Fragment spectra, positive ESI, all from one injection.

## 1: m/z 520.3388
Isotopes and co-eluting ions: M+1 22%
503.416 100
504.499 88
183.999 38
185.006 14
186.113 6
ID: Ion formula probably C26H51NO7P+. A better scan would help confirm this. Much of the strong signal is not assigned to this ion. tR 83.2 min. Collision energy 35.

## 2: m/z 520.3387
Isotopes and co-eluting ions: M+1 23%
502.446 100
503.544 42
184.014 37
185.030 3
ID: Ion formula probably C26H51NO7P+. A better scan would help confirm this. Much of the strong signal is not assigned to this ion. tR 83.2 min. Collision energy 35.

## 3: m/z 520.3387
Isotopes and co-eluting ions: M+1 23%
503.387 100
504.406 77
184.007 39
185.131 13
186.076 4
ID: Ion formula probably C26H51NO7P+. A better scan would help confirm this. Much of the strong signal is not assigned to this ion. tR 83.2 min. Collision energy 35.

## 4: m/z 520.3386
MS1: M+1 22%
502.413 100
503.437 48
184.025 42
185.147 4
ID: Ion formula probably C26H51NO7P+. A better scan would help confirm this. Much of the strong signal is not assigned to this ion. tR 83.2 min. Collision energy 35.

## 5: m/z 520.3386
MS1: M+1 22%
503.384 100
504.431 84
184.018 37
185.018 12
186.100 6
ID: Ion formula probably C26H51NO7P+. A better scan would help confirm this. Much of the strong signal is not assigned to this ion. tR 83.3 min. Collision energy 35.

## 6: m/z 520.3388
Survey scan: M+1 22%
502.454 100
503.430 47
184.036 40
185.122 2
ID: Ion formula probably C26H51NO7P+. A better scan would help confirm this. Much of the strong signal is not assigned to this ion. tR 83.3 min. Collision energy 35.

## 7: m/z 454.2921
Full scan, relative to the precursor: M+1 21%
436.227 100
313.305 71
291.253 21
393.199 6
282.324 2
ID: Ion formula probably C21H45NO7P+. Much of the strong signal is not assigned to this ion. tR 83.4 min. Collision energy 35.

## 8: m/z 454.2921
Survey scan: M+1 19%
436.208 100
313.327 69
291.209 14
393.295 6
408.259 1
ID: Ion formula probably C21H45NO7P+. A better scan would help confirm this. Much of the strong signal is not assigned to this ion. tR 83.5 min. Collision energy 35.

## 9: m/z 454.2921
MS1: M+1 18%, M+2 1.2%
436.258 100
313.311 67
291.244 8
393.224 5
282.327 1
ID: Ion formula probably C21H45NO7P+. A better scan would help confirm this. (p = 0.70). tR 83.5 min. Collision energy 35.
Annotated peaks: 313.311 C20H41O2+

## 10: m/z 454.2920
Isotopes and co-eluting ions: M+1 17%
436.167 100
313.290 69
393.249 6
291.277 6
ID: Ion formula probably C21H45NO7P+. A better scan would help confirm this. Much of the strong signal is not assigned to this ion. tR 83.5 min. Collision energy 35.

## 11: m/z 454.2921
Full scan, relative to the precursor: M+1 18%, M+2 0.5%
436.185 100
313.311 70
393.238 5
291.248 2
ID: Ion formula probably C21H45NO7P+. A better scan would help confirm this. Much of the strong signal is not assigned to this ion. tR 83.6 min. Collision energy 35.

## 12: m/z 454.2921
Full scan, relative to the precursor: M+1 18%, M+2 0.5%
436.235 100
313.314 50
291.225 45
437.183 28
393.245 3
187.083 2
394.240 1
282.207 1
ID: Ion formula probably C21H45NO7P+. Much of the strong signal is not assigned to this ion. tR 83.6 min. Collision energy 35.

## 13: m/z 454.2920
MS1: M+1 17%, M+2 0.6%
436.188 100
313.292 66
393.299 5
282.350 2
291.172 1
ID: Ion formula probably C21H45NO7P+. Much of the strong signal is not assigned to this ion. tR 83.6 min. Collision energy 35.

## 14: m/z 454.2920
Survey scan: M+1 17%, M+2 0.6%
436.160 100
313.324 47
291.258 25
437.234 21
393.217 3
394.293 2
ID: Ion formula probably C21H45NO7P+. A better scan would help confirm this. Much of the strong signal is not assigned to this ion. tR 83.6 min. Collision energy 35.

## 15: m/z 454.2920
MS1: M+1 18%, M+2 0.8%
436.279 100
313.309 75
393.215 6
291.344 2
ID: Ion formula probably C21H45NO7P+. A better scan would help confirm this. tR 83.6 min. Collision energy 35.

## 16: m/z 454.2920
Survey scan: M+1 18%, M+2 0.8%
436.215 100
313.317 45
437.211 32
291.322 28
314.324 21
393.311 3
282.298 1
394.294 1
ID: Ion formula probably C21H45NO7P+. A better scan would help confirm this. Much of the strong signal is not assigned to this ion. tR 83.6 min. Collision energy 35.

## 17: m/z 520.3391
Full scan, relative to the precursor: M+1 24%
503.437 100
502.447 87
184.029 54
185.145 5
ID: Ion formula probably C26H51NO7P+. Much of the strong signal is not assigned to this ion. tR 83.6 min. Collision energy 35.

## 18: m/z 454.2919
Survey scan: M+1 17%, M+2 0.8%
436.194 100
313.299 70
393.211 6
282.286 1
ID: Ion formula probably C21H45NO7P+. A better scan would help confirm this. Much of the strong signal is not assigned to this ion. tR 83.6 min. Collision energy 35.

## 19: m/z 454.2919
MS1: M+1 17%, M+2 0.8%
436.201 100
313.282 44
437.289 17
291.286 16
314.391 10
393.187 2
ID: Ion formula probably C21H45NO7P+. A better scan would help confirm this. Much of the strong signal is not assigned to this ion. tR 83.6 min. Collision energy 35.

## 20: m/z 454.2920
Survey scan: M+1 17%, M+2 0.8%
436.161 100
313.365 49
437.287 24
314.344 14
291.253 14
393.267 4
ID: Ion formula probably C21H45NO7P+. Much of the strong signal is not assigned to this ion. tR 83.7 min. Collision energy 35.

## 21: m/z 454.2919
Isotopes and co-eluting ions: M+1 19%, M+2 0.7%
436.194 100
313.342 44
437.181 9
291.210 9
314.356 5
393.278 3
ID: Ion formula probably C21H45NO7P+. A better scan would help confirm this. Much of the strong signal is not assigned to this ion. tR 83.7 min. Collision energy 35.

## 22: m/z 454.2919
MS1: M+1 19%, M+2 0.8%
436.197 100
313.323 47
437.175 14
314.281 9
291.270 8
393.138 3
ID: Ion formula probably C21H45NO7P+. A better scan would help confirm this. Much of the strong signal is not assigned to this ion. tR 83.7 min. Collision energy 35.

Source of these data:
Listed for the study as a whole: Petroselinum crispum, blank sample
MS platform: LTQ-FT (Thermo Fisher Scientific)
Sample metadata: cultivar: Paramount; organism: Petroselinum crispum; treatment: cultivation shelf grown; tissue: shoot
Title: LC-MS analysis of parsley
